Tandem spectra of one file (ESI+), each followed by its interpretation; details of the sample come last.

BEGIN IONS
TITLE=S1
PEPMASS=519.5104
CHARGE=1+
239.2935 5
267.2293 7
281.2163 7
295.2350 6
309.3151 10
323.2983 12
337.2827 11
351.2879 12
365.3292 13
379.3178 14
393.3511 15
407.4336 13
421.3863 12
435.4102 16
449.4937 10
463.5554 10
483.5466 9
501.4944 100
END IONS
Best ion formula, uncertain: C35H67O2+. A better scan would help confirm this. Much of the strong signal is not assigned to this ion. Retention time: 61.2 min.

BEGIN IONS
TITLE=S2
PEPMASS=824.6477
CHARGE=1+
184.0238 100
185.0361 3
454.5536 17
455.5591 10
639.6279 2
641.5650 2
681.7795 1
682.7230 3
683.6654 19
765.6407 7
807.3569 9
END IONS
Best ion formula, uncertain: C48H91NO7P+. A better scan would help confirm this. Retention time: 60.3 min.

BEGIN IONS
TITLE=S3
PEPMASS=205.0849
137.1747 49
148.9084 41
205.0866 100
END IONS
Best ion formula, uncertain: C12H13O3+. A better scan would help confirm this. Retention time: 60.2 min.

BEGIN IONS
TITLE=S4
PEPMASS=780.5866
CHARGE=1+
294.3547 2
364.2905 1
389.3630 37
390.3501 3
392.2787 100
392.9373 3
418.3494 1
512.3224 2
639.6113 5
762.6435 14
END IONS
Best ion formula, uncertain: C45H83NO7P+. Retention time: 61.1 min.
Fragment ions: m/z 389.3630 C26H47NO+•; m/z 392.2787 C23H38NO4+

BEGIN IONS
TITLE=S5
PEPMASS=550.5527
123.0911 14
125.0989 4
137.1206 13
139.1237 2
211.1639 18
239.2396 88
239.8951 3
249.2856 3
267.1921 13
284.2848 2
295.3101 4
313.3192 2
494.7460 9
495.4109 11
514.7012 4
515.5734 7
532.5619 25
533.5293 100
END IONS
Best ion formula, uncertain: C36H72NO2+. Retention time: 62.3 min.

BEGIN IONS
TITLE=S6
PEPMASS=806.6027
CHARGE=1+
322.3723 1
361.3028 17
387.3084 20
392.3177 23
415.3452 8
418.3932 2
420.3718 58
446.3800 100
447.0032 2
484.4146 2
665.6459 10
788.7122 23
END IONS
Ion formula C47H85NO7P+; adduct and structure open. A better scan would help confirm this. Retention time: 62.2 min.

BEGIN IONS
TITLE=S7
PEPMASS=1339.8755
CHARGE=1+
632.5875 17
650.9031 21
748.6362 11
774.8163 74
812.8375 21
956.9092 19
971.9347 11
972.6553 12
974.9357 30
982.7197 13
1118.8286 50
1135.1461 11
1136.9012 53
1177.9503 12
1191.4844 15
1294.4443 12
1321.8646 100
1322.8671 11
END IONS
Best ion formula, uncertain: C68H127N2O23+. This ion alone may not settle the call. Retention time: 61.4 min.
Fragment ions: m/z 1118.8286 C61H116NO16+; m/z 1321.8646 C68H125N2O22+ loss of H2O

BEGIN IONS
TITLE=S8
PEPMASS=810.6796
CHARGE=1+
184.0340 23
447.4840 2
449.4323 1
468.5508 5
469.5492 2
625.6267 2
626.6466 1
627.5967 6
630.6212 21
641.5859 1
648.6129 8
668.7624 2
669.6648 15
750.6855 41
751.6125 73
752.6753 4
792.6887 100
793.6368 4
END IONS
Best ion formula, uncertain: C48H92NO8+. A better scan would help confirm this. Retention time: 62.1 min.

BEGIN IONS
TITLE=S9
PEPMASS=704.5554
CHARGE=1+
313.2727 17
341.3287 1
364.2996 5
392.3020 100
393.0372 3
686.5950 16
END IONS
Ion formula C39H79NO7P+; adduct and structure open. Retention time: 60.9 min.

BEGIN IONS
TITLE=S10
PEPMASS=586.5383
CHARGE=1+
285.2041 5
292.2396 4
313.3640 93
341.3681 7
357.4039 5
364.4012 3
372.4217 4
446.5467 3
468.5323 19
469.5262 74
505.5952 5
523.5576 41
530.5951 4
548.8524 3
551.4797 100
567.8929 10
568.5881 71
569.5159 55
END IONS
Best ion formula, uncertain: C35H72NO5+. Much of the strong signal is not assigned to this ion. Retention time: 62.0 min.

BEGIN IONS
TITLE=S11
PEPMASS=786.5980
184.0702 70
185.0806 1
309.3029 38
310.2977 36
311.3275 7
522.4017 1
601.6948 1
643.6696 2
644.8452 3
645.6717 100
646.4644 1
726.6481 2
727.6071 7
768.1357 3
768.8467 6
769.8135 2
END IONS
Ion formula C44H85NO8P+; adduct and structure open. Much of the strong signal is not assigned to this ion. Retention time: 61.6 min.

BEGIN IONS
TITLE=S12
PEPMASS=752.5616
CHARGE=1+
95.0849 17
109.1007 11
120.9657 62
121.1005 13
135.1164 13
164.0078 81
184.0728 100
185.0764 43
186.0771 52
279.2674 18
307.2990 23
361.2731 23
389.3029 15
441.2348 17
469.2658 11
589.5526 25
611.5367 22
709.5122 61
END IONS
Small ions: 135.1164 C10H15+, 121.1005 C9H13+, 109.1007 C8H13+, 95.0849 C7H11+. Formula: undetermined. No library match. Retention time: 61.4 min.

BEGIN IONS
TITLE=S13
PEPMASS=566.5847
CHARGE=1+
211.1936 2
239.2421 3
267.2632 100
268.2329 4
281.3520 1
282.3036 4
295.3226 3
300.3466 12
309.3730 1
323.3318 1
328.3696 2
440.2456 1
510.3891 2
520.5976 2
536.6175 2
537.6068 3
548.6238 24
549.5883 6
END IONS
Best ion formula, uncertain: C37H76NO2+. A better scan would help confirm this. Retention time: 62.3 min.

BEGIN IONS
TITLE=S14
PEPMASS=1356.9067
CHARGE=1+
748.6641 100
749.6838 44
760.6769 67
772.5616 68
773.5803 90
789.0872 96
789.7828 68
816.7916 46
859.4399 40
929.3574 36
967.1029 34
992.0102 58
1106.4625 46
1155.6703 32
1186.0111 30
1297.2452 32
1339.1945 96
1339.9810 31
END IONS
Best ion formula, uncertain: C68H130N3O23+. This ion alone may not settle the call. Much of the strong signal is not assigned to this ion. Retention time: 61.5 min.

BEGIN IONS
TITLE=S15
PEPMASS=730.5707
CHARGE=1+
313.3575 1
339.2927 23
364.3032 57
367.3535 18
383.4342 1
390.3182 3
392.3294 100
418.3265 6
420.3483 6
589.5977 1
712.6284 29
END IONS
Best ion formula, uncertain: C41H81NO7P+. Retention time: 62.0 min.

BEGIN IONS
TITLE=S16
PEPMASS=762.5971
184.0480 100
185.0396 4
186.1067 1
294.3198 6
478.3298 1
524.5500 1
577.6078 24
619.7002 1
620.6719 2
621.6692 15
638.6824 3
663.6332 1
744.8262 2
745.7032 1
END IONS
Best ion formula, uncertain: C42H85NO8P+. Likely class: Glycerophospholipids. Retention time: 60.8 min.

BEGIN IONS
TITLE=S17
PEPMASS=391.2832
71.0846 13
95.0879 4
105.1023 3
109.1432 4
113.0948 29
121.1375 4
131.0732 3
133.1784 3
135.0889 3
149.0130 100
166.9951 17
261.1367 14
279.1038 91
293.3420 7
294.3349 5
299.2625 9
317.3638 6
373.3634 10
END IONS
Best ion formula, uncertain: C24H39O4+. A better scan would help confirm this. Much of the strong signal is not assigned to this ion. Retention time: 60.5 min.

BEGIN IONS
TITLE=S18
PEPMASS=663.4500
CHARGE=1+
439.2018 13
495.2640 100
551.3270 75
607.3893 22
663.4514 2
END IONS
[M+H]+ of C42H63O4P; probably Tris(2,4-di-tert-butylphenyl)phosphate, CC(C)(C)c1ccc(OP(=O)(Oc2ccc(C(C)(C)C)cc2C(C)(C)C)Oc2ccc(C(C)(C)C)cc2C(C)(C)C)c(C(C)(C)C)c1 or a near isomer. Likely class: Organic phosphoric acids and derivatives. Retention time: 60.3 min.
Possible structures for C42H63O4P [M+H]+ (probability): Tris(2,4-di-tert-butylphenyl)phosphate, CC(C)(C)c1ccc(OP(=O)(Oc2ccc(C(C)(C)C)cc2C(C)(C)C)Oc2ccc(C(C)(C)C)cc2C(C)(C)C)c(C(C)(C)C)c1: 0.40; tris(3,5-ditert-butylphenyl) phosphate, CC(C)(C)c1cc(OP(=O)(Oc2cc(C(C)(C)C)cc(C(C)(C)C)c2)Oc2cc(C(C)(C)C)cc(C(C)(C)C)c2)cc(C(C)(C)C)c1: 0.04; something else: 0.56
Fragment ions: m/z 439.2018 C26H32O4P+; m/z 495.2640 C30H40O4P+; m/z 551.3270 C34H48O4P+; m/z 607.3893 C38H56O4P+ loss of C4H8; m/z 663.4514 precursor

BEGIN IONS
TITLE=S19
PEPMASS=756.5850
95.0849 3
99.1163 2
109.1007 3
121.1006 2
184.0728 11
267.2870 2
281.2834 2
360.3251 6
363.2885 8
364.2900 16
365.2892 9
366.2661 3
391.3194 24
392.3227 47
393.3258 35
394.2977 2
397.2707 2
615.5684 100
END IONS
Best ion formula, uncertain: C43H83NO7P+. Likely class: Glycerophospholipids. Retention time: 60.6 min.
Fragment ions: m/z 184.0728 C5H15NO4P+; m/z 360.3251 C24H42NO+; m/z 363.2885 C23H39O3+; m/z 391.3194 C25H43O3+; m/z 615.5684 C41H75O3+

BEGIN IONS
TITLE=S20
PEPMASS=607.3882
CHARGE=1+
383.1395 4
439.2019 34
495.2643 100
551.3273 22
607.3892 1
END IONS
C38H56O4P+; most likely C38H55O4P as [M+H]+. No structure assigned. Likely class: Organic phosphoric acids and derivatives. Retention time: 60.3 min.
Possible structures for C38H55O4P [M+H]+ (probability): CC(C)(C)c1ccc(OP(=O)(Oc2ccc(C(C)(C)C)cc2C(C)(C)C)Oc2ccc(C(C)(C)C)cc2C(C)(C)C)cc1 (in silico): 0.16; (2-tert-butylphenyl) bis(2,4-ditert-butylphenyl) phosphate, CC(C)(C)c1ccc(OP(=O)(Oc2ccccc2C(C)(C)C)Oc2ccc(C(C)(C)C)cc2C(C)(C)C)c(C(C)(C)C)c1: 0.04; something else: 0.80
Fragment ions: m/z 383.1395 C22H24O4P+; m/z 439.2019 C26H32O4P+; m/z 495.2643 C30H40O4P+; m/z 551.3273 C34H48O4P+ loss of C4H8; m/z 607.3892 precursor

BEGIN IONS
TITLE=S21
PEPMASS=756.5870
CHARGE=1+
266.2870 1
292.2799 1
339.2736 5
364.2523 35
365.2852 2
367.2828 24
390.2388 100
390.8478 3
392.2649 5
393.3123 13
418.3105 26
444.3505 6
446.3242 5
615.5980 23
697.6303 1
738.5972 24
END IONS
Best ion formula, uncertain: C43H83NO7P+. Retention time: 61.6 min.
Fragment ions: m/z 367.2828 C22H39O4+; m/z 390.2388 C19H37NO5P+; m/z 393.3123 C21H46O4P+

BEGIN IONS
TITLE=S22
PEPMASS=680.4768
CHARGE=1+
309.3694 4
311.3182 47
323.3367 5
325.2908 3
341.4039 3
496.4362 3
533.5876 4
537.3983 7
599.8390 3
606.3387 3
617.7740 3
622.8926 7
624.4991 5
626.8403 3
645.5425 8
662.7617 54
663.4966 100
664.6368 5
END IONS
Ion formula C42H67NO4P+; adduct and structure open. This ion alone may not settle the call. Much of the strong signal is not assigned to this ion. Retention time: 60.3 min.

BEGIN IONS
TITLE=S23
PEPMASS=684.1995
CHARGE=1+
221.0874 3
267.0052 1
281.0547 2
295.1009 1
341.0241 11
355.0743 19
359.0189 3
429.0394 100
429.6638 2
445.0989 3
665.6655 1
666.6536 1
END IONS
Reads as siloxane background ion. A better scan would help confirm this. Retention time: 61.9 min.

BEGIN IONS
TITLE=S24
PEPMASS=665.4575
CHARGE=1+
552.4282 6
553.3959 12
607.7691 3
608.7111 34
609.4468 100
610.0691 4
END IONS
Best ion formula, uncertain: C42H64O4P+. What was isolated is the M+2 isotope of that ion. Retention time: 60.3 min.

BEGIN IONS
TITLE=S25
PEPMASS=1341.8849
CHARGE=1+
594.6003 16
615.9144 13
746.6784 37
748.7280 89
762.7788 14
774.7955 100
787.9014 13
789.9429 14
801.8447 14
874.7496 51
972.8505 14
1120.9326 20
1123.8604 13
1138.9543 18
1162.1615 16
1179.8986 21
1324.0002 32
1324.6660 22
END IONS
Best ion formula, uncertain: C67H122KN12O13+. Much of the strong signal is not assigned to this ion. Retention time: 61.5 min.

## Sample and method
Species: Homo sapiens
Mass spectrometer: LTQ Orbitrap Velos
Study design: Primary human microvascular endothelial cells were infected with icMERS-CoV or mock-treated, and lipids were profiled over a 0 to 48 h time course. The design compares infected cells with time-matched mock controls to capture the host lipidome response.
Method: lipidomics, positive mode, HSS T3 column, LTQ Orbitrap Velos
Time: 24 h
Material: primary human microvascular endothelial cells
Extract: MPLEx chloroform phase (lipids)
Treatment: icMERS-CoV infection
Dataset: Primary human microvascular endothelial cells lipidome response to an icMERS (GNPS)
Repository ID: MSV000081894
